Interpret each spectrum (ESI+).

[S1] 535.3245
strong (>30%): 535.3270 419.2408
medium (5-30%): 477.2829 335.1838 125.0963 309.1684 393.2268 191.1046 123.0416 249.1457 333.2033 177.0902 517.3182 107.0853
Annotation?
Tentative composition C28H48NaO8+. (p = 0.55). RT 253 s.
Annotated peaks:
107.0853: C8H11+
123.0416: C5H8NaO2+
125.0963: C8H13O+
177.0902: C11H13O2+
191.1046: C10H16NaO2+
249.1457: C13H22NaO3+
309.1684: C15H26NaO5+
333.2033: C18H30NaO4+
335.1838: C17H28NaO5+
393.2268: C22H33O6+ (loss of C6H15NaO2)
419.2408: C22H36NaO6+ (loss of C6H12O2)
477.2829: C25H42NaO7+ (loss of C3H6O)
535.3270: precursor

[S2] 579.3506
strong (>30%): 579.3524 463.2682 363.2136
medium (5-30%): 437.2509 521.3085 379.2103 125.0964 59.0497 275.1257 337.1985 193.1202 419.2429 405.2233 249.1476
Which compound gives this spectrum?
Tentative composition C30H52NaO9+. Another ion of the same compound would help confirm this. (p = 0.83). RT 260 s.
Annotated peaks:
59.0497: C3H7O+
125.0964: C8H13O+
193.1202: C10H18NaO2+
275.1257: C14H20NaO4+
337.1985: C17H30NaO5+
363.2136: C19H32NaO5+
437.2509: C22H38NaO7+ (loss of C8H14O2)
463.2682: C24H40NaO7+ (loss of C6H12O2)
521.3085: C27H46NaO8+ (loss of C3H6O)
579.3524: precursor

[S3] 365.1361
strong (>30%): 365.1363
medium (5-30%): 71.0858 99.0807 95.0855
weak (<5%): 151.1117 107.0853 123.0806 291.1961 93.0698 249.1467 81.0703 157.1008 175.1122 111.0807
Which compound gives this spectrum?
Tentative composition C20H22NaO5+. A better scan would help confirm this. (p = 0.76). RT 271 s.
Annotated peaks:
71.0858: C5H11+
81.0703: C6H9+
93.0698: C7H9+
95.0855: C7H11+
99.0807: C6H11O+
107.0853: C8H11+
111.0807: C7H11O+
123.0806: C8H11O+
151.1117: C10H15O+
157.1008: C12H13+
175.1122: C12H15O+ (loss of C8H7NaO4)
365.1363: precursor

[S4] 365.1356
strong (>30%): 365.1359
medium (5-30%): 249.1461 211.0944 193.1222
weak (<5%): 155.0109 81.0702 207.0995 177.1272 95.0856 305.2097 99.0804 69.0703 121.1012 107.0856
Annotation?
Tentative composition C20H22NaO5+. Another ion of the same compound would help confirm this. (p = 0.57). RT 288 s.
Annotated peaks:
69.0703: C5H9+
81.0702: C6H9+
95.0856: C7H11+
99.0804: C6H11O+
107.0856: C8H11+
121.1012: C9H13+
177.1272: C12H17O+ (loss of C8H5NaO4)
193.1222: C12H17O2+ (loss of C8H5NaO3)
207.0995: C10H16NaO3+ (loss of C10H6O2)
211.0944: C9H16NaO4+ (loss of C11H6O)
365.1359: precursor

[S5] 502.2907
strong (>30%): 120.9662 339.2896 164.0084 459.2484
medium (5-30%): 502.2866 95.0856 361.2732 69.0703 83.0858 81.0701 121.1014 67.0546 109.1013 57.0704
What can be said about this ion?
Composition C23H46NNaO7P+; not identified further. (p = 1.00). RT 317 s.
Annotated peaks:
57.0704: C4H9+
67.0546: C5H7+
69.0703: C5H9+
81.0701: C6H9+
83.0858: C6H11+
95.0856: C7H11+
109.1013: C8H13+
121.1014: C9H13+
164.0084: C2H8NNaO4P+
339.2896: C21H39O3+ (loss of C2H7NNaO4P)
459.2484: C21H41NaO7P+ (loss of C2H5N)
502.2866: precursor

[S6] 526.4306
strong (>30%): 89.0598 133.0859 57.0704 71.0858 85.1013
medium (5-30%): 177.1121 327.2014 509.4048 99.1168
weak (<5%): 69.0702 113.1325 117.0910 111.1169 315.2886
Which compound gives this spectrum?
[M+NH4]+ of C27H56O8; a weak lead is CCCCCCCCCCCCCOCCOCCOCCOCCOCCOCCOCCO or something close to it. (p = 0.69). RT 345 s.
Annotated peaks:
57.0704: C4H9+
69.0702: C5H9+
71.0858: C5H11+
85.1013: C6H13+
99.1168: C7H15+
111.1169: C8H15+
113.1325: C8H17+
117.0910: C6H13O2+
327.2014: C14H31O8+ (loss of C13H29N)
509.4048: C27H57O8+ (loss of NH3)
Chance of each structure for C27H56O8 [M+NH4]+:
CCCCCCCCCCCCCOCCOCCOCCOCCOCCOCCOCCO 0.69
CC(C)CCCCCCCCCCOCCOCCOCCOCCOCCOCCOCCO 0.04
none of these 0.27

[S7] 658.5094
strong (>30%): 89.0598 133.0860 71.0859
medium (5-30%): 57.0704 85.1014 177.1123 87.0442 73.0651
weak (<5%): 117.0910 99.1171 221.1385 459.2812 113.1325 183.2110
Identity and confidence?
[M+NH4]+ of C33H68O11; a weak lead is C13-Alcohol-10-ethoxylate, CCCCCCCCCCCCCOCCOCCOCCOCCOCCOCCOCCOCCOCCOCCO or something close to it. (p = 0.53). RT 358 s.
Annotated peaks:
57.0704: C4H9+
71.0859: C5H11+
73.0651: C4H9O+
85.1014: C6H13+
87.0442: C4H7O2+
89.0598: C4H9O2+
117.0910: C6H13O2+
133.0860: C6H13O3+
177.1123: C8H17O4+
Chance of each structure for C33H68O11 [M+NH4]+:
C13-Alcohol-10-ethoxylate, CCCCCCCCCCCCCOCCOCCOCCOCCOCCOCCOCCOCCOCCOCCO 0.38
CC(C)CCCCCCCCCCOCCOCCOCCOCCOCCOCCOCCOCCOCCOCCO 0.04
none of these 0.58

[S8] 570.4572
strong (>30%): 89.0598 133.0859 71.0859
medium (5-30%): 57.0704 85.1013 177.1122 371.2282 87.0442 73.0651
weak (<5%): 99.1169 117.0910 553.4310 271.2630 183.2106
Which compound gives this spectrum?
[M+NH4]+ of C29H60O9; a weak lead is CCCCCCCCCCCCCOCCOCCOCCOCCOCCOCCOCCOCCO or something close to it. (p = 0.52). RT 362 s.
Annotated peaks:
57.0704: C4H9+
71.0859: C5H11+
73.0651: C4H9O+
85.1013: C6H13+
87.0442: C4H7O2+
89.0598: C4H9O2+
99.1169: C7H15+
117.0910: C6H13O2+
133.0859: C6H13O3+
177.1122: C8H17O4+
371.2282: C16H35O9+ (loss of C13H29N)
Chance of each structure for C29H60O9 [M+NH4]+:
CCCCCCCCCCCCCOCCOCCOCCOCCOCCOCCOCCOCCO 0.41
CC(C)CCCCCCCCCCOCCOCCOCCOCCOCCOCCOCCOCCO 0.10
none of these 0.49

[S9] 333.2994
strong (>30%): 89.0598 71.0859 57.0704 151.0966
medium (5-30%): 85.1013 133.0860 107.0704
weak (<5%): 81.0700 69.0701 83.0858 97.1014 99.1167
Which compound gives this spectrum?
[M+H]+ of C19H40O4; a weak lead is 2-[2-(2-tridecoxyethoxy)ethoxy]ethanol, CCCCCCCCCCCCCOCCOCCOCCO or something close to it. (p = 0.64). RT 367 s.
Annotated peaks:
57.0704: C4H9+
71.0859: C5H11+
85.1013: C6H13+
107.0704: C4H11O3+
151.0966: C6H15O4+ (loss of C13H26)
Chance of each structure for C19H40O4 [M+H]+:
2-[2-(2-tridecoxyethoxy)ethoxy]ethanol, CCCCCCCCCCCCCOCCOCCOCCO 0.64
2-[2-[2-(11-methyldodecoxy)ethoxy]ethoxy]ethanol, CC(C)CCCCCCCCCCOCCOCCOCCO 0.04
none of these 0.32

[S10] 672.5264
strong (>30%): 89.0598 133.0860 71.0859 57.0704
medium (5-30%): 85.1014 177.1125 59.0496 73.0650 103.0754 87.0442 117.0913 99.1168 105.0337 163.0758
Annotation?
[M+NH4]+ of C34H70O11; a weak lead is CCCCCCCCCCCCCCOCCOCCOCCOCCOCCOCCOCCOCCOCCOCCO or something close to it. Likely class: Organooxygen compounds. (p = 0.58). RT 371 s.
Annotated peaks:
57.0704: C4H9+
59.0496: C3H7O+
71.0859: C5H11+
73.0650: C4H9O+
85.1014: C6H13+
87.0442: C4H7O2+
89.0598: C4H9O2+
99.1168: C7H15+
103.0754: C5H11O2+
105.0337: C7H5O+
117.0913: C6H13O2+
133.0860: C6H13O3+
163.0758: C10H11O2+
177.1125: C8H17O4+
Chance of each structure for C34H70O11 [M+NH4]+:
CCCCCCCCCCCCCCOCCOCCOCCOCCOCCOCCOCCOCCOCCOCCO 0.58
none of these 0.42

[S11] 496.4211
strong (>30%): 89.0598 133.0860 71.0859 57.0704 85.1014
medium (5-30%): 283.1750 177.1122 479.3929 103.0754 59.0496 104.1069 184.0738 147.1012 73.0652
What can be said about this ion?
[M+NH4]+ of C26H54O7; a weak lead is 3,6,9,12,15,18-Hexaoxadotriacontan-1-ol, CCCCCCCCCCCCCCOCCOCCOCCOCCOCCOCCO or something close to it. (p = 0.57). RT 374 s.
Annotated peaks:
57.0704: C4H9+
59.0496: C3H7O+
71.0859: C5H11+
73.0652: C4H9O+
85.1014: C6H13+
103.0754: C5H11O2+
147.1012: C7H15O3+
283.1750: C12H27O7+
479.3929: C26H55O7+ (loss of NH3)
Chance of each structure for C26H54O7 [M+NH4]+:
3,6,9,12,15,18-Hexaoxadotriacontan-1-ol, CCCCCCCCCCCCCCOCCOCCOCCOCCOCCOCCO 0.57
none of these 0.43

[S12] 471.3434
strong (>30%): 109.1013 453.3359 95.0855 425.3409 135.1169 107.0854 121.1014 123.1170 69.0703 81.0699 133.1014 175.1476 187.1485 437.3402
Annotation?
Low-mass fragments fit 135.1169 C10H15+, 133.1014 C10H13+, 123.1170 C9H15+, 121.1014 C9H13+, 109.1013 C8H13+, 107.0854 C8H11+, 95.0855 C7H11+, 81.0699 C6H9+, 69.0703 C5H9+. Candidate ion formulas, none certain: C28H48NaO4+ (score 0.13, explains 92%). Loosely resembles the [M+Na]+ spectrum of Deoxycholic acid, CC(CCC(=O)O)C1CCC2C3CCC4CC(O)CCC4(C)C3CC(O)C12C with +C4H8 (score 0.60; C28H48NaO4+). RT 400 s.

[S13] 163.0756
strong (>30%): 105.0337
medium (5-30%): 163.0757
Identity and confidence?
Ion C10H11O2+, likely [M+H]+ of C10H10O2; structure open. (p = 0.85). RT 544 s.
Annotated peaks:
105.0337: C7H5O+ (loss of C3H6O)
163.0757: precursor
Chance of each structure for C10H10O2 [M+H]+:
Allyl benzoate, C=CCOC(=O)c1ccccc1 0.33
Benzoylacetone, CC(=O)CC(=O)c1ccccc1 0.09
1-(7-methoxycyclohepta-1,3,4,6-tetraen-1-yl)ethanone, COC1=CC=C=CC=C1C(C)=O 0.06
none of these 0.52

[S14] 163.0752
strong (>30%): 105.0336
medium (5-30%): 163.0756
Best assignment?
Ion C10H11O2+, likely [M+H]+ of C10H10O2; structure open. (p = 0.90). RT 560 s.
Annotated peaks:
105.0336: C7H5O+ (loss of C3H6O)
163.0756: precursor
Chance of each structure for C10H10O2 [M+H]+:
Benzoylacetone, CC(=O)CC(=O)c1ccccc1 0.30
Allyl benzoate, C=CCOC(=O)c1ccccc1 0.22
1-(7-methoxycyclohepta-1,3,4,6-tetraen-1-yl)ethanone, COC1=CC=C=CC=C1C(C)=O 0.09
none of these 0.39

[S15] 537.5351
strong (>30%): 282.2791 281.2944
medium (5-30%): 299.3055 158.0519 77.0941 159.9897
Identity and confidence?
[M+H]+ of C34H68N2O2; probably N-[2-(hexadecanoylamino)ethyl]hexadecanamide, CCCCCCCCCCCCCCCC(=O)NCCNC(=O)CCCCCCCCCCCCCCC or a near isomer. (p = 0.72). RT 564 s.
Annotated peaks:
281.2944: C18H37N2+
282.2791: C18H36NO+
299.3055: C18H39N2O+
Chance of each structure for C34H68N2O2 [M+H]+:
N-[2-(hexadecanoylamino)ethyl]hexadecanamide, CCCCCCCCCCCCCCCC(=O)NCCNC(=O)CCCCCCCCCCCCCCC 0.72
2-hexyl-N-[2-(2-hexyldecanoylamino)ethyl]decanamide, CCCCCCCCC(CCCCCC)C(=O)NCCNC(=O)C(CCCCCC)CCCCCCCC 0.04
none of these 0.24

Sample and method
Species: Homo sapiens
Mass spectrometer: Q Exactive
Study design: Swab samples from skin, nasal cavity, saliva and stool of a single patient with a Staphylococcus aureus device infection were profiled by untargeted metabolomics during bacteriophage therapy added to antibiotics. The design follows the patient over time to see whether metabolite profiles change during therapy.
Extract: methanol-water (4:1)
Clinical group: Staphylococcus aureus device infection
Material: saliva swab
Method: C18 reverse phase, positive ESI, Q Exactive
Treatment: bacteriophage therapy with antibiotics
Time: day 16
Data set: Bacteriophage
MassIVE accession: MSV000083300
